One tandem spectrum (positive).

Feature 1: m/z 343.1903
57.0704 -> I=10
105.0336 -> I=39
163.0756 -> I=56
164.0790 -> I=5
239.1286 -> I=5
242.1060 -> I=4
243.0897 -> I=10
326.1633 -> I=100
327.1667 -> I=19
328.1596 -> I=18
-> Precursor loses NH3 to 326.1633. Small ions: 57.0704 C4H9+. Observed at 234 s.

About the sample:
Species: Mus musculus
Instrument: Q Exactive
Study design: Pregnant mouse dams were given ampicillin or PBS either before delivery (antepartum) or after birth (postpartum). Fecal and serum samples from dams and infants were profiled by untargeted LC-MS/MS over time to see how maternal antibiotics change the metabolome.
Material: serum
Method: C18 positive mode DDA Q Exactive
Study: Maternal Infant Mouse Antibiotics
Accession: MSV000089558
